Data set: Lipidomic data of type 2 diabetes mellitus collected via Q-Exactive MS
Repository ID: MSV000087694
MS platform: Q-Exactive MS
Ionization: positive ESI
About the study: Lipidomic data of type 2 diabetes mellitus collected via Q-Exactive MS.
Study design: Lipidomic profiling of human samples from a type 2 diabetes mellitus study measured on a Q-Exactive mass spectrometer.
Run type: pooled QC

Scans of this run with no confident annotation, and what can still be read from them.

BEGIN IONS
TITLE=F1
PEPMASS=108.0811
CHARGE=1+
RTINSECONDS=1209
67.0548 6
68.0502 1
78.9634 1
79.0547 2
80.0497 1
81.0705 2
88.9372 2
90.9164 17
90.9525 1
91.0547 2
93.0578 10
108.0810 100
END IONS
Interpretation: The ion is C7H10N+. (p = 0.99).
Peak formulas, by exact mass: 67.0548: C5H7+ (loss of C2H3N) | 68.0502: C4H6N+ (loss of C3H4) | 79.0547: C6H7+ (loss of CH3N) | 80.0497: C5H6N+ (loss of C2H4) | 81.0705: C6H9+ (loss of HCN) | 91.0547: C7H7+ (loss of NH3) | 93.0578: C6H7N+• | 108.0810: C7H10N+ (precursor)

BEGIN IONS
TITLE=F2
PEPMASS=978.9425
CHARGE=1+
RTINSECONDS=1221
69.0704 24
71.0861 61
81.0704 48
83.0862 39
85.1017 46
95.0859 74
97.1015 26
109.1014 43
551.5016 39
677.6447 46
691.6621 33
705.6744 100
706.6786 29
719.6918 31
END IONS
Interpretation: The ion is C62H124NO6+. Likely class: Glycerolipids. (p = 0.98).
Peak formulas, by exact mass: 69.0704: C5H9+ | 71.0861: C5H11+ | 81.0704: C6H9+ | 83.0862: C6H11+ | 85.1017: C6H13+ | 95.0859: C7H11+ | 97.1015: C7H13+ | 109.1014: C8H13+ | 677.6447: C44H85O4+ | 691.6621: C45H87O4+ | 719.6918: C47H91O4+

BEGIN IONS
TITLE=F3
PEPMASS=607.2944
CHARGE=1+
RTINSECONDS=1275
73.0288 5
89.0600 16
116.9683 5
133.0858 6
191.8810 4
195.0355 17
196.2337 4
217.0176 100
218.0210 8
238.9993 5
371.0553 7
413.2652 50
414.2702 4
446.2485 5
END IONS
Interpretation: Small ions: 133.0858 C6H13O3+, 89.0600 C4H9O2+. Often a marker: 89.0600 (polyethylene glycol unit); isomers are possible.

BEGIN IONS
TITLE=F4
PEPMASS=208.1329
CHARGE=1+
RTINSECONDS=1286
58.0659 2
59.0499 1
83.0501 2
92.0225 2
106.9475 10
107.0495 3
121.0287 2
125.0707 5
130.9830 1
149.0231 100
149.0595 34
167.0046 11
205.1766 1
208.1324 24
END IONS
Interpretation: Tentative composition C12H18NO2+. Some main peaks are unassigned, so the spectrum may be mixed.

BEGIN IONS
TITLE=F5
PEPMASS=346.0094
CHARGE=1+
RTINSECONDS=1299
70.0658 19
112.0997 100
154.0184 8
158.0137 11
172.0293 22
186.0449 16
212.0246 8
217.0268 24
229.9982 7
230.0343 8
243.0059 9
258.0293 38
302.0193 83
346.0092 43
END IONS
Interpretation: Small ions: 70.0658 C4H8N+. Often a marker: 70.0658 (proline immonium); isomers are possible.

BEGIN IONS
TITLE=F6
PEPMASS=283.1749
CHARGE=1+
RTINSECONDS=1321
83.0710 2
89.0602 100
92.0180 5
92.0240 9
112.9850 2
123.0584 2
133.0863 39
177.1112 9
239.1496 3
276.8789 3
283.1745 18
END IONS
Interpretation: [M+H]+ of C12H26O7, probably Hexaethylene glycol, OCCOCCOCCOCCOCCOCCO. Likely class: Organooxygen compounds. (p = 0.82).
Peak formulas, by exact mass: 89.0602: C4H9O2+ (piece *CCOCCO) | 133.0863: C6H13O3+ (piece *CCOCCOCCO) | 283.1745: C12H27O7+ (precursor)
Possible structures for C12H26O7 [M+H]+ (probability): 0.82 Hexaethylene glycol, OCCOCCOCCOCCOCCOCCO | 0.18 something else

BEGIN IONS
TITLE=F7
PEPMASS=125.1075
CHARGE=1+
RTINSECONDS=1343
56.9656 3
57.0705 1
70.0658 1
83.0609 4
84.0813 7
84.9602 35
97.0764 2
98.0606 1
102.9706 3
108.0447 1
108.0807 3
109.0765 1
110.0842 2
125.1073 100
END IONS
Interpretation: Tentative composition C7H13N2+.

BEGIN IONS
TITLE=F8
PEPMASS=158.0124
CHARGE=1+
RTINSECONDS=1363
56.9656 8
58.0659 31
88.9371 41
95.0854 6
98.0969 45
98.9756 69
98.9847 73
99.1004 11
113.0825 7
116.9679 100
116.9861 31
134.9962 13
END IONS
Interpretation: Likely inorganic or metal-containing ion. (p = 0.80)

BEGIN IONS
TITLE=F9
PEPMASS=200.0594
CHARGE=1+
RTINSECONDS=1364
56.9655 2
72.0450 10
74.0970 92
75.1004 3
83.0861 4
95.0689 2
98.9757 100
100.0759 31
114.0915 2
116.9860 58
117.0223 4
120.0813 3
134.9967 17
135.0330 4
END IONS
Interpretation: Reads as calcium adduct ion (CaC7H14NO3+). (p = 0.57)

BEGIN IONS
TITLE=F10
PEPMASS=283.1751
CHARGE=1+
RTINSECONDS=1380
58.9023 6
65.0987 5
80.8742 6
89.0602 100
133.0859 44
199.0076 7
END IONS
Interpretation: [M+H]+ of C12H26O7; best candidate, uncertain: Hexaethylene glycol, OCCOCCOCCOCCOCCOCCO. (p = 0.62).
Peak formulas, by exact mass: 89.0602: C4H9O2+ | 133.0859: C6H13O3+
Possible structures for C12H26O7 [M+H]+ (probability): 0.62 Hexaethylene glycol, OCCOCCOCCOCCOCCOCCO | 0.38 something else

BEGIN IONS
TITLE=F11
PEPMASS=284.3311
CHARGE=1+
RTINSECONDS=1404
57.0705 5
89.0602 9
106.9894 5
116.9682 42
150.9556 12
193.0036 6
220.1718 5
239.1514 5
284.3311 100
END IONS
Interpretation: Small ions: 57.0705 C4H9+.
